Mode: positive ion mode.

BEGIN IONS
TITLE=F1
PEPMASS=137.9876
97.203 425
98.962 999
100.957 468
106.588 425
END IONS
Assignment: Reads as inorganic or metal-containing ion. A better scan would help confirm this. RT = 870 s Energy setting: 15.

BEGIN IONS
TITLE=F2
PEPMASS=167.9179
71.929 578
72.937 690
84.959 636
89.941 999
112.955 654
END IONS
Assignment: Reads as inorganic or metal-containing ion. RT = 871 s Energy setting: 15.

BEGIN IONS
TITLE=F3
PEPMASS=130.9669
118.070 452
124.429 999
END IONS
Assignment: Reads as inorganic or metal-containing ion. A better scan would help confirm this. RT = 875 s Energy setting: 15.

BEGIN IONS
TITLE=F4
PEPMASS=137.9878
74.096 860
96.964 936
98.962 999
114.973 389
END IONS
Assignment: Reads as inorganic or metal-containing ion. A better scan would help confirm this. RT = 878 s Energy setting: 15.

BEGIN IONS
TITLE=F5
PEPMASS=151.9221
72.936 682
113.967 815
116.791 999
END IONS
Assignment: Reads as inorganic or metal-containing ion. A better scan would help confirm this. RT = 882 s Energy setting: 15.

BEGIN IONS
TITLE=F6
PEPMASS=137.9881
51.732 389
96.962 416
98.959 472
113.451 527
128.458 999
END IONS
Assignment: Reads as inorganic or metal-containing ion. A better scan would help confirm this. RT = 885 s Energy setting: 15.

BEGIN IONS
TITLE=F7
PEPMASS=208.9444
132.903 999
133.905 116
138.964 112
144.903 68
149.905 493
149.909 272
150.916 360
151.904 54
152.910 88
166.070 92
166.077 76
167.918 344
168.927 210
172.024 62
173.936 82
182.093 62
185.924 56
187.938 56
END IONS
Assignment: Reads as inorganic or metal-containing ion. RT = 890 s Energy setting: 15.

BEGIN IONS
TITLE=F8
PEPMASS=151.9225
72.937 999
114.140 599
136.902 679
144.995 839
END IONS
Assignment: Reads as inorganic or metal-containing ion. A better scan would help confirm this. RT = 891 s Energy setting: 15.

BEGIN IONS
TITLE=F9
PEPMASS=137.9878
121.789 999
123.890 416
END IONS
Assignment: Reads as inorganic or metal-containing ion. A better scan would help confirm this. RT = 893 s Energy setting: 15.

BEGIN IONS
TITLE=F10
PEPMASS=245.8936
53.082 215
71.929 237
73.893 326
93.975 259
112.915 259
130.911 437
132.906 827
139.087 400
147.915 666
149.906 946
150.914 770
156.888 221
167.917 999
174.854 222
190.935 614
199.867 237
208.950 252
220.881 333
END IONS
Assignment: Reads as inorganic or metal-containing ion. A better scan would help confirm this. RT = 894 s Energy setting: 15.

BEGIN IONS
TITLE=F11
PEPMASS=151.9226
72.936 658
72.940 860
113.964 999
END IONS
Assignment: Reads as inorganic or metal-containing ion. A better scan would help confirm this. RT = 899 s Energy setting: 15.

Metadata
Instrument: Waters SYNAPT G2-S
